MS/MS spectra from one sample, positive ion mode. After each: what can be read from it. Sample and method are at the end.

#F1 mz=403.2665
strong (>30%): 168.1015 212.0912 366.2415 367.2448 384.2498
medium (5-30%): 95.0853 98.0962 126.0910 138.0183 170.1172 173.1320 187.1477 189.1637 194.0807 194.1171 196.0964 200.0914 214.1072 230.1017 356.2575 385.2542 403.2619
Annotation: Neutral losses: 2 H2O to 367.2448. Small ions: 173.1320 C13H17+, 170.1172 C9H16NO2+, 126.0910 C7H12NO+, 98.0962 C6H12N+, 95.0853 C7H11+. It comes off at 520 s.

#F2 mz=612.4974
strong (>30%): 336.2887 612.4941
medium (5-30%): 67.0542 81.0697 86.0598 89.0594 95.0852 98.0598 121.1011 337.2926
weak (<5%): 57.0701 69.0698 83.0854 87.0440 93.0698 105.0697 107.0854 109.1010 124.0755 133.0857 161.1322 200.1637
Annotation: Formula candidates: C39H66NO4+ (94% of fragment height). Under C39H66NO4+: fragment formulas: 336.2887 C21H38NO2+, 109.1010 C8H13+, 95.0852 C7H11+, 81.0697 C6H9+, 67.0542 C5H7+. It comes off at 526 s.

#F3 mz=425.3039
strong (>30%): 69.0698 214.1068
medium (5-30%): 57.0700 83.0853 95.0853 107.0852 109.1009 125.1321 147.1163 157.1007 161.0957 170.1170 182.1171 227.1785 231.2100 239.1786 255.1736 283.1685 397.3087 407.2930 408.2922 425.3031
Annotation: Ion formula probably C28H41O3+. (p = 0.86). It comes off at 519 s.
Peak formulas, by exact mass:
- 57.0700 C4H9+
- 69.0698 C5H9+
- 83.0853 C6H11+
- 95.0853 C7H11+
- 107.0852 C8H11+
- 109.1009 C8H13+
- 125.1321 C9H17+
- 147.1163 C11H15+
- 157.1007 C12H13+
- 161.0957 C11H13O+
- 227.1785 C17H23+
- 231.2100 C17H27+
- 239.1786 C18H23+
- 255.1736 C18H23O+
- 283.1685 C19H23O2+
- 397.3087 C27H41O2+ (loss of CO)
- 407.2930 C28H39O2+ (loss of H2O)
- 425.3031 C28H41O3+ precursor

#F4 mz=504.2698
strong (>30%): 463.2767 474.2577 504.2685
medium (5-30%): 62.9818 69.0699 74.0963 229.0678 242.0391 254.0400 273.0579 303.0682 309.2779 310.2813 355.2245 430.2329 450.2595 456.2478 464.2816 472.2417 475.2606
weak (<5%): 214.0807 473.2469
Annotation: Small ions: 74.0963 C4H12N+, 69.0699 C5H9+. It comes off at 516 s.

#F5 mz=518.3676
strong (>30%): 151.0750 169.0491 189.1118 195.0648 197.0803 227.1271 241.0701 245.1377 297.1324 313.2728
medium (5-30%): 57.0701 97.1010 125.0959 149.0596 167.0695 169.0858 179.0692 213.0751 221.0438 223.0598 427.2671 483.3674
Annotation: Likely formula C27H48O8 ([M+NH4]+, ion C27H52NO8+). (p = 0.90). It comes off at 514 s.
Peak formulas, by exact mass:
- 57.0701 C4H9+
- 97.1010 C7H13+
- 125.0959 C8H13O+
- 149.0596 C9H9O2+
- 151.0750 C9H11O2+
- 167.0695 C9H11O3+
- 169.0491 C8H9O4+
- 169.0858 C9H13O3+
- 179.0692 C10H11O3+
- 189.1118 C9H17O4+
- 195.0648 C10H11O4+
- 197.0803 C10H13O4+
- 213.0751 C10H13O5+
- 221.0438 C11H9O5+
- 223.0598 C11H11O5+
- 227.1271 C12H19O4+
- 241.0701 C11H13O6+
- 245.1377 C12H21O5+
- 313.2728 C19H37O3+

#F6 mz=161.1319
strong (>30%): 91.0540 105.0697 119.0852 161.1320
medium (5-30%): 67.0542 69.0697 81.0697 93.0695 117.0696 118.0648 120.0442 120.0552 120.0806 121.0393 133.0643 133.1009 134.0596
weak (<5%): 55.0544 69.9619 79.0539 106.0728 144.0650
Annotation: Neutral losses: C2H4 to 133.1009, C3H6 to 119.0852, C4H8 to 105.0697. Formula candidates: C12H17+ (60% of fragment height). Under C12H17+: fragments: 133.1009 C10H13+, 119.0852 C9H11+, 117.0696 C9H9+, 105.0697 C8H9+, 93.0695 C7H9+, 91.0540 C7H7+, 81.0697 C6H9+, 79.0539 C6H7+, 69.0697 C5H9+, 67.0542 C5H7+. It comes off at 522 s.

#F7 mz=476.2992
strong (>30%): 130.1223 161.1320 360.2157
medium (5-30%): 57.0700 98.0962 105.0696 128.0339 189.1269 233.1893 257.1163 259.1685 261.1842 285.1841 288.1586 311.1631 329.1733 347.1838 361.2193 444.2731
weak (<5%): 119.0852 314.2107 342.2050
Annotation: Likely formula C27H41NO6 ([M+H]+, ion C27H42NO6+). (p = 0.82). It comes off at 523 s.
Peak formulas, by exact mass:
- 57.0700 C4H9+
- 98.0962 C6H12N+
- 105.0696 C8H9+
- 119.0852 C9H11+
- 128.0339 C5H6NO3+
- 130.1223 C7H16NO+
- 161.1320 C12H17+
- 189.1269 C13H17O+
- 233.1893 C16H25O+
- 257.1163 C16H17O3+
- 259.1685 C17H23O2+
- 261.1842 C17H25O2+
- 285.1841 C19H25O2+
- 288.1586 C17H22NO3+
- 314.2107 C20H28NO2+
- 329.1733 C20H25O4+
- 342.2050 C21H28NO3+
- 347.1838 C20H27O5+
- 360.2157 C21H30NO4+
- 444.2731 C26H38NO5+ (loss of CH4O)

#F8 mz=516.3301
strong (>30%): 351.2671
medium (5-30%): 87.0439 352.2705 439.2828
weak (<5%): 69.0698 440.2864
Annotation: Ion formula probably C30H46NO6+. (p = 0.63). It comes off at 526 s.
Peak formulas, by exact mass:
- 69.0698 C5H9+
- 87.0439 C4H7O2+
- 351.2671 C25H35O+
- 439.2828 C28H39O4+ (loss of C2H7NO2)

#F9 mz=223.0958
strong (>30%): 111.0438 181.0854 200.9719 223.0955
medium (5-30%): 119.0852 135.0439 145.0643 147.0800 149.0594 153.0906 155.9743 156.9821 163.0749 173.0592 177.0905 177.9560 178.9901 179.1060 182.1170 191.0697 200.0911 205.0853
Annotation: Likely formula C12H14O4 ([M+H]+, ion C12H15O4+). (p = 0.82). It comes off at 530 s.
Peak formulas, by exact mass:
- 111.0438 C6H7O2+
- 119.0852 C9H11+
- 135.0439 C8H7O2+ (loss of C4H8O2)
- 145.0643 C10H9O+ (loss of C2H6O3)
- 147.0800 C10H11O+ (loss of C2H4O3)
- 149.0594 C9H9O2+ (loss of C3H6O2)
- 153.0906 C9H13O2+ (loss of C3H2O2)
- 163.0749 C10H11O2+ (loss of C2H4O2)
- 173.0592 C11H9O2+ (loss of CH6O2)
- 177.0905 C11H13O2+ (loss of CH2O2)
- 179.1060 C11H15O2+ (loss of CO2)
- 181.0854 C10H13O3+ (loss of C2H2O)
- 191.0697 C11H11O3+ (loss of CH4O)
- 205.0853 C12H13O3+ (loss of H2O)
- 223.0955 C12H15O4+ precursor

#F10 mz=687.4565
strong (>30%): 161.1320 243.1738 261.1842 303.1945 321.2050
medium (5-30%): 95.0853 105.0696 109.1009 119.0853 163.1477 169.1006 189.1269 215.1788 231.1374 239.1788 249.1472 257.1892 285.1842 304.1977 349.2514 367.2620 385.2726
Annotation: Small ions: 169.1006 C13H13+, 163.1477 C12H19+, 161.1320 C12H17+, 119.0853 C9H11+, 109.1009 C8H13+, 105.0696 C8H9+, 95.0853 C7H11+. Formula candidates: C39H63N2O8+ (100% of fragment height). It comes off at 509 s.

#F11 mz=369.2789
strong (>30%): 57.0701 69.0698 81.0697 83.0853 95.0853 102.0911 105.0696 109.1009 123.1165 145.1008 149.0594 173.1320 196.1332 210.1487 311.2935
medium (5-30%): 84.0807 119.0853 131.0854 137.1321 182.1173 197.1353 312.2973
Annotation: Small ions: 173.1320 C13H17+, 145.1008 C11H13+, 137.1321 C10H17+, 131.0854 C10H11+, 123.1165 C9H15+, 119.0853 C9H11+, 109.1009 C8H13+, 105.0696 C8H9+, 102.0911 C5H12NO+, 95.0853 C7H11+, 84.0807 C5H10N+, 83.0853 C6H11+, 81.0697 C6H9+, 69.0698 C5H9+, 57.0701 C4H9+. Often a marker: 84.0807 (lysine or pipecolate immonium); isomers are possible. It comes off at 525 s.

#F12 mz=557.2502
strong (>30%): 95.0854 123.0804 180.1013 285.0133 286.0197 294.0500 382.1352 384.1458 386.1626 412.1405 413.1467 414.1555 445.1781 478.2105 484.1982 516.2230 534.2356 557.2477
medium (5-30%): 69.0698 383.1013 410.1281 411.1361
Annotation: Small ions: 123.0804 C8H11O+, 95.0854 C7H11+, 69.0698 C5H9+. It comes off at 516 s.

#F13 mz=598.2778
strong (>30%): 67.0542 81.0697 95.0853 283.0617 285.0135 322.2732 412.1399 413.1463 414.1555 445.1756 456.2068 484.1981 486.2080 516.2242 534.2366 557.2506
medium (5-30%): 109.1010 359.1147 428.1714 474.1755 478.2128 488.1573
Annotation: Small ions: 109.1010 C8H13+, 95.0853 C7H11+, 81.0697 C6H9+, 67.0542 C5H7+. It comes off at 522 s.

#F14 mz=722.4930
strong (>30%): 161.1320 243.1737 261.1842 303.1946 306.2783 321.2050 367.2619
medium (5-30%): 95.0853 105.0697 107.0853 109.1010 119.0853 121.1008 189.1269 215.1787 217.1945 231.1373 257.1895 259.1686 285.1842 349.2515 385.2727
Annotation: Small ions: 161.1320 C12H17+, 119.0853 C9H11+, 109.1010 C8H13+, 107.0853 C8H11+, 105.0697 C8H9+, 95.0853 C7H11+. Formula candidates: C37H73NO10P+ (100% of fragment height). It comes off at 509 s.

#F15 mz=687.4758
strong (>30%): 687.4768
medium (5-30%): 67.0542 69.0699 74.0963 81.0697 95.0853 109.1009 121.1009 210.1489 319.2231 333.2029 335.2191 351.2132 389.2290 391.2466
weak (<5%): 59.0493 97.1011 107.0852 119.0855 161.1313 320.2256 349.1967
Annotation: Small ions: 119.0855 C9H11+, 109.1009 C8H13+, 107.0852 C8H11+, 97.1011 C7H13+, 95.0853 C7H11+, 81.0697 C6H9+, 74.0963 C4H12N+, 69.0699 C5H9+, 67.0542 C5H7+, 59.0493 C3H7O+. It comes off at 536 s.

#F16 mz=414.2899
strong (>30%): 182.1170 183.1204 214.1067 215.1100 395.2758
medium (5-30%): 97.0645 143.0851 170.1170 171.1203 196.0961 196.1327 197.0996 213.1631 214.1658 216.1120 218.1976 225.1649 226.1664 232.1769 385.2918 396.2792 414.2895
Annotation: Small ions: 170.1170 C9H16NO2+, 143.0851 C11H11+, 97.0645 C6H9O+. It comes off at 506 s.

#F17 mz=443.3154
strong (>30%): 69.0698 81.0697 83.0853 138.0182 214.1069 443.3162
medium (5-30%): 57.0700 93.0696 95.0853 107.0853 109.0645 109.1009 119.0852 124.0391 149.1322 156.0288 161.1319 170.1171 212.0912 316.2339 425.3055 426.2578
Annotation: Ion formula probably C28H43O4+. (p = 0.62). It comes off at 508 s.
Peak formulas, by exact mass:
- 57.0700 C4H9+
- 69.0698 C5H9+
- 81.0697 C6H9+
- 83.0853 C6H11+
- 93.0696 C7H9+
- 95.0853 C7H11+
- 107.0853 C8H11+
- 109.0645 C7H9O+
- 109.1009 C8H13+
- 119.0852 C9H11+
- 149.1322 C11H17+
- 161.1319 C12H17+
- 443.3162 C28H43O4+ precursor

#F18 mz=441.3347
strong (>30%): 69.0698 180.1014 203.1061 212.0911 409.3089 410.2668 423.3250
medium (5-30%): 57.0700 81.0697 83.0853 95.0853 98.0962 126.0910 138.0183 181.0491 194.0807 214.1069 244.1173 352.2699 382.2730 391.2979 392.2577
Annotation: Likely formula C29H44O3 ([M+H]+, ion C29H45O3+). (p = 0.83). It comes off at 523 s.
Peak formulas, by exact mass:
- 57.0700 C4H9+
- 69.0698 C5H9+
- 81.0697 C6H9+
- 83.0853 C6H11+
- 95.0853 C7H11+
- 203.1061 C13H15O2+
- 391.2979 C28H39O+ (loss of CH6O2)
- 409.3089 C28H41O2+ (loss of CH4O)
- 423.3250 C29H43O2+ (loss of H2O)

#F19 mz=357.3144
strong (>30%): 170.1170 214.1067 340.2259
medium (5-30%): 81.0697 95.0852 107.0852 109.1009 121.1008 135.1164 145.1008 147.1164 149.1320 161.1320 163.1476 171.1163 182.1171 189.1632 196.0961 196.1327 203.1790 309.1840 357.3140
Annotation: Likely formula C25H40O ([M+H]+, ion C25H41O+). Much of the strong signal is not assigned to this ion. It comes off at 537 s.

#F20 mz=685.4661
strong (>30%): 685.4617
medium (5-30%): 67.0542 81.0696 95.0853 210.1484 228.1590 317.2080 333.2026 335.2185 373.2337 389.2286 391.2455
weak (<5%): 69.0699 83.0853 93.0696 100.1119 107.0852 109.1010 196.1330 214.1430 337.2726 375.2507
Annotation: Small ions: 109.1010 C8H13+, 107.0852 C8H11+, 100.1119 C6H14N+, 95.0853 C7H11+, 93.0696 C7H9+, 83.0853 C6H11+, 81.0696 C6H9+, 69.0699 C5H9+, 67.0542 C5H7+. It comes off at 517 s.

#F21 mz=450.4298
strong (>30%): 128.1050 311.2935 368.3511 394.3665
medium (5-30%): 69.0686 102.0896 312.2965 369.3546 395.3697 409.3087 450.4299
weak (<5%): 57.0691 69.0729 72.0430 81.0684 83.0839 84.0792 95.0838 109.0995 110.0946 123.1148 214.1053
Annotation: Ion formula C29H56NO2+; adduct and structure open. A better scan would help confirm this. (p = 0.93). It comes off at 533 s.
Peak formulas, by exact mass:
- 311.2935 C20H39O2+
- 368.3511 C23H46NO2+ (loss of C6H10)
- 394.3665 C25H48NO2+ (loss of C4H8)
- 450.4299 C29H56NO2+ precursor

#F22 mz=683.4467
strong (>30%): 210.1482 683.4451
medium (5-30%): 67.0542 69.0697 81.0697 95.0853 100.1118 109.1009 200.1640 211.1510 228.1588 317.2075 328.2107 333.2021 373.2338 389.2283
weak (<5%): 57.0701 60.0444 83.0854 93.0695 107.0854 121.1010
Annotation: Ion formula probably C39H64NaO8+. The call may need more than this one scan. (p = 0.71). It comes off at 536 s.
Peak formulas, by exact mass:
- 57.0701 C4H9+
- 67.0542 C5H7+
- 69.0697 C5H9+
- 81.0697 C6H9+
- 83.0854 C6H11+
- 93.0695 C7H9+
- 95.0853 C7H11+
- 107.0854 C8H11+
- 109.1009 C8H13+
- 317.2075 C18H30NaO3+
- 333.2021 C18H30NaO4+
- 373.2338 C21H34NaO4+
- 389.2283 C21H34NaO5+
- 683.4451 C39H64NaO8+ precursor

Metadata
Source: Alternaria
Acquired on: Q Exactive
This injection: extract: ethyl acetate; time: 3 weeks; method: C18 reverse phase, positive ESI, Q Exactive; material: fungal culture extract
Study: Chemical and Genetic Fungal Diversity
